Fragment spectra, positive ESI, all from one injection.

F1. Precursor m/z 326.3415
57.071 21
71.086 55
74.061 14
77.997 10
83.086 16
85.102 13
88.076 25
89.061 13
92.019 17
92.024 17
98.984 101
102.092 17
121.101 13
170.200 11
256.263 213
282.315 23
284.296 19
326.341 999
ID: Ion formula C21H44NO+; adduct and structure open. Observed at 7.4 min.

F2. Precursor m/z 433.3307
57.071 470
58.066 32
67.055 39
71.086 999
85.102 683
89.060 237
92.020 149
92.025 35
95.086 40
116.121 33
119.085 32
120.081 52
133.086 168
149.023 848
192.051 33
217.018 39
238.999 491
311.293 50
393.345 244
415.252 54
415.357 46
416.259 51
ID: Ion C27H45O4+, likely [M+H]+ of C27H44O4; structure open. Likely class: Benzene and substituted derivatives. Observed at 7.4 min.
Structure candidates for C27H44O4 [M+H]+, most likely first: CC(C)CCCCCCCOC(=O)c1ccccc1C(=O)OCCCCCCC(C)C (14%) | 2-O-decyl 1-O-nonyl benzene-1,2-dicarboxylate, CCCCCCCCCCOC(=O)c1ccccc1C(=O)OCCCCCCCCC (9%) | not listed (77%)
Peaks: 149.023: C8H5O3+ | 95.086: C7H11+ | 85.102: C6H13+ | 71.086: C5H11+ | 57.071: C4H9+

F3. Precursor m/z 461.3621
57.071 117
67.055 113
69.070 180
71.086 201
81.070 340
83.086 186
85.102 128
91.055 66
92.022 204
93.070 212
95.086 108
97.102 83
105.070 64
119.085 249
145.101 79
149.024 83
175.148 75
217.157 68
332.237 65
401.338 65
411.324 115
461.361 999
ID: Formula candidates: C29H49O4+ (score 0.80, explains 73%). Assuming C29H49O4+: assigned ions: 175.148 C13H19+, 149.024 C8H5O3+, 145.101 C11H13+, 119.085 C9H11+, 105.070 C8H9+, 97.102 C7H13+, 95.086 C7H11+, 93.070 C7H9+, 91.055 C7H7+, 85.102 C6H13+, 83.086 C6H11+, 81.070 C6H9+, 71.086 C5H11+, 69.070 C5H9+, 67.055 C5H7+, 57.071 C4H9+. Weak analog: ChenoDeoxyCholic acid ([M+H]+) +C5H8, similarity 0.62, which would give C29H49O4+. Observed at 7.4 min.

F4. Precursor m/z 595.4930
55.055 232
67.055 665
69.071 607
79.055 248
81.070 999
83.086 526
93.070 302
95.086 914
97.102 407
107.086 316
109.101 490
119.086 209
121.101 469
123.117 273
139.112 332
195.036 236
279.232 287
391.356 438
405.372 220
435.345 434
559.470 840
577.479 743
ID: Low-mass fragments fit 123.117 C9H15+, 121.101 C9H13+, 119.086 C9H11+, 109.101 C8H13+, 107.086 C8H11+, 97.102 C7H13+, 95.086 C7H11+, 93.070 C7H9+, 83.086 C6H11+, 81.070 C6H9+, 79.055 C6H7+, 69.071 C5H9+, 67.055 C5H7+. Observed at 7.4 min.

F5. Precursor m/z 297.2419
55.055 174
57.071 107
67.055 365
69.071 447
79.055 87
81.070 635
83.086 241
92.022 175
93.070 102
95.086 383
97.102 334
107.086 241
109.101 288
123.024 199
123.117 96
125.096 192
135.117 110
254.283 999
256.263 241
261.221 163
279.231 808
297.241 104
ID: Ion formula C18H33O3+; adduct and structure open. Observed at 7.4 min.
Peaks: 297.241: C18H33O3+ precursor | 261.221: C18H29O+ (2 H2O lost) | 135.117: C10H15+ (C8H18O3 lost) | 125.096: C8H13O+ (C10H20O2 lost) | 123.117: C9H15+ (C9H18O3 lost) | 109.101: C8H13+ (C10H20O3 lost) | 107.086: C8H11+ (C10H22O3 lost) | 97.102: C7H13+ | 95.086: C7H11+ | 93.070: C7H9+ | 83.086: C6H11+ | 81.070: C6H9+ | 79.055: C6H7+ | 69.071: C5H9+ | 67.055: C5H7+ | 57.071: C4H9+ | 55.055: C4H7+

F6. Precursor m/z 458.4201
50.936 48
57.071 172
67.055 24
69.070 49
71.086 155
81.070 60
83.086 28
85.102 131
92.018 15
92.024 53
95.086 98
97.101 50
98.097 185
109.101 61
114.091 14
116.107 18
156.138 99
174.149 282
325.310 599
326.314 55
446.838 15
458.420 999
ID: Ion formula C27H56NO4+; adduct and structure open. Likely class: Fatty Acyls. Observed at 7.4 min.
Peaks: 458.420: C27H56NO4+ precursor | 174.149: C9H20NO2+ | 156.138: C9H18NO+ | 109.101: C8H13+ | 98.097: C6H12N+ | 97.101: C7H13+ | 95.086: C7H11+ | 85.102: C6H13+ | 83.086: C6H11+ | 81.070: C6H9+ | 71.086: C5H11+ | 69.070: C5H9+ | 67.055: C5H7+ | 57.071: C4H9+

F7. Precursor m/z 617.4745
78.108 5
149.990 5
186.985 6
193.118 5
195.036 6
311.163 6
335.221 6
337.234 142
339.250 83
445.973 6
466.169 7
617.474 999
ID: Best ion formula, uncertain: C36H66NaO6+. This scan alone may not settle the call. Observed at 7.4 min.

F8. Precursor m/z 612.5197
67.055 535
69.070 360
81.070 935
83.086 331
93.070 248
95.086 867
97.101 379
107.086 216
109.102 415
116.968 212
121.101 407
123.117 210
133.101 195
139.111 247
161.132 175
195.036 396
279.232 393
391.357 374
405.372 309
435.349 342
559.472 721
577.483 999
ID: Best ion formula, uncertain: C36H70NO6+. Observed at 7.4 min.
Peaks: 577.483: C36H65O5+ (H2O + NH3 lost) | 559.472: C36H63O4+ (2 H2O + NH3 lost) | 391.357: C26H47O2+ | 279.232: C18H31O2+ | 139.111: C9H15O+ | 133.101: C10H13+ | 123.117: C9H15+ | 121.101: C9H13+ | 109.102: C8H13+ | 107.086: C8H11+ | 97.101: C7H13+ | 95.086: C7H11+ | 93.070: C7H9+ | 83.086: C6H11+ | 81.070: C6H9+ | 69.070: C5H9+ | 67.055: C5H7+

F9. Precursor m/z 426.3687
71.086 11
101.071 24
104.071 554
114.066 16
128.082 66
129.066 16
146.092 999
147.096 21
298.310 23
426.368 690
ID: Low-mass fragments fit 128.082 C5H10N3O+, 104.071 C4H10NO2+. Observed at 7.4 min.

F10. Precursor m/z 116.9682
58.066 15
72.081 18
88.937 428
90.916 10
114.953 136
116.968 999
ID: Likely inorganic or metal-containing ion. Observed at 7.4 min.

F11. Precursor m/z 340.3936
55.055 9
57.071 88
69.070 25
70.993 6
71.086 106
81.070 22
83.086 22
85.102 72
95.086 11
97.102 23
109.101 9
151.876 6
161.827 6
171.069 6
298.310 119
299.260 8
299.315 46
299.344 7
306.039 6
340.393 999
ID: Best ion formula, uncertain: C23H50N+. Observed at 7.5 min.
Peaks: 340.393: C23H50N+ precursor | 97.102: C7H13+ | 85.102: C6H13+ | 83.086: C6H11+ | 71.086: C5H11+ | 69.070: C5H9+ | 57.071: C4H9+ | 55.055: C4H7+

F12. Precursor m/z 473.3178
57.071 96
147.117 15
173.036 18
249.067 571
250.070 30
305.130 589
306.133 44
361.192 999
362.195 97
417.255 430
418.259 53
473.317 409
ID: Ion C29H46O3P+, likely [M+H]+ of C29H45O3P; structure open. Observed at 7.5 min.

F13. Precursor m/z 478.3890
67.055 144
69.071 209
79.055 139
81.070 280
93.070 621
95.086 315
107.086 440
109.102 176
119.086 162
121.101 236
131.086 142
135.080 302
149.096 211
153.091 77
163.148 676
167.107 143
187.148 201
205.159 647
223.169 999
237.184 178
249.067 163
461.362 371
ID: Best ion formula, uncertain: C29H52NO4+. Observed at 7.5 min.
Peaks: 205.159: C14H21O+ | 187.148: C14H19+ | 167.107: C10H15O2+ | 163.148: C12H19+ | 153.091: C9H13O2+ | 149.096: C10H13O+ | 135.080: C9H11O+ | 131.086: C10H11+ | 121.101: C9H13+ | 119.086: C9H11+ | 109.102: C8H13+ | 107.086: C8H11+ | 95.086: C7H11+ | 93.070: C7H9+ | 81.070: C6H9+ | 79.055: C6H7+ | 69.071: C5H9+ | 67.055: C5H7+

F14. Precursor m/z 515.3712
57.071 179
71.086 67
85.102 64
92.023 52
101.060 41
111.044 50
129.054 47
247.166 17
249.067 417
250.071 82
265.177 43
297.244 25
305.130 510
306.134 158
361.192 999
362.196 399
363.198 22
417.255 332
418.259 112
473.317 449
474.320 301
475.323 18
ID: Best ion formula, uncertain: C30H52NaO5+. This scan alone may not settle the call. Some main peaks are unassigned, so the spectrum may be mixed. Observed at 7.5 min.

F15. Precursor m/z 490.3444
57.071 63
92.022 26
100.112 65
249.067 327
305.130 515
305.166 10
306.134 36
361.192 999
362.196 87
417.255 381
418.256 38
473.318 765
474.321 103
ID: Best ion formula, uncertain: C29H49NO3P+. This scan alone may not settle the call. Observed at 7.5 min.

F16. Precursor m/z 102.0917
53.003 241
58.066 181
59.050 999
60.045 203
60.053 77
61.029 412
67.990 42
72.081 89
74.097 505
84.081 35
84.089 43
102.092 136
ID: Best ion formula, uncertain: C5H12NO+. Observed at 7.5 min.
Peaks: 102.092: C5H12NO+ precursor | 74.097: C4H12N+ (CO lost) | 72.081: C4H10N+ (CH2O lost) | 60.045: C2H6NO+ (C3H6 lost) | 59.050: C3H7O+ (C2H5N lost) | 58.066: C3H8N+ (C2H4O lost)

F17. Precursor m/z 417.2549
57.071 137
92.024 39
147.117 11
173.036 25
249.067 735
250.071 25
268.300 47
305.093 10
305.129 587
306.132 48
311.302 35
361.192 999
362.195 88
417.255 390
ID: Ion C25H38O3P+, likely [M+H]+ of C25H37O3P; structure open. Observed at 7.5 min.

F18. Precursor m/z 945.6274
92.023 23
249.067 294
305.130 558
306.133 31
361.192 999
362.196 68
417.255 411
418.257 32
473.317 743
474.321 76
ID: Best ion formula, uncertain: C58H91O6P2+. This ion alone may not settle the call. Observed at 7.5 min.
Peaks: 473.317: C22H51O6P2+ | 417.255: C18H43O6P2+ | 361.192: C14H35O6P2+ | 305.130: C10H27O6P2+

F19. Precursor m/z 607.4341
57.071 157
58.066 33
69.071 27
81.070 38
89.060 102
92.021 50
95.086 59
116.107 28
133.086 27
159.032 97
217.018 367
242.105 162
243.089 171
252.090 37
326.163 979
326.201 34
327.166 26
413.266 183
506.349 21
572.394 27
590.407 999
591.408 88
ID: Low-mass fragments fit 95.086 C7H11+, 89.060 C4H9O2+. Observed at 7.5 min.

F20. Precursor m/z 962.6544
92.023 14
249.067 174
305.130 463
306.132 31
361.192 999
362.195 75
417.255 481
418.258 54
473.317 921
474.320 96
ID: Best ion formula, uncertain: C58H94NO6P2+. Likely class: Benzene and substituted derivatives. This ion alone may not settle the call. Observed at 7.5 min.
Peaks: 473.317: C22H51O6P2+ | 417.255: C18H43O6P2+ | 361.192: C14H35O6P2+ | 305.130: C10H27O6P2+

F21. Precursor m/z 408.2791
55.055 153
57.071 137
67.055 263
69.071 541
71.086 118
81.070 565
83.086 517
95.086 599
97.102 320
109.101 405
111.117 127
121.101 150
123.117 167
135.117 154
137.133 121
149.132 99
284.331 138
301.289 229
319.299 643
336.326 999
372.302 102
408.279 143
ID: Low-mass fragments fit 137.133 C10H17+, 135.117 C10H15+, 123.117 C9H15+, 121.101 C9H13+, 111.117 C8H15+, 109.101 C8H13+, 97.102 C7H13+, 95.086 C7H11+, 83.086 C6H11+, 81.070 C6H9+, 71.086 C5H11+, 69.071 C5H9+, 67.055 C5H7+. Observed at 7.6 min.

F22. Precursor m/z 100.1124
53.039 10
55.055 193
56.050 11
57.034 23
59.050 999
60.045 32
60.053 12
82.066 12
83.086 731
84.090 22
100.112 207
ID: Ion formula C6H14N+; adduct and structure open. Observed at 7.6 min.

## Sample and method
Organism or sample type: Homo sapiens
Instrument: Q-Exactive MS
Study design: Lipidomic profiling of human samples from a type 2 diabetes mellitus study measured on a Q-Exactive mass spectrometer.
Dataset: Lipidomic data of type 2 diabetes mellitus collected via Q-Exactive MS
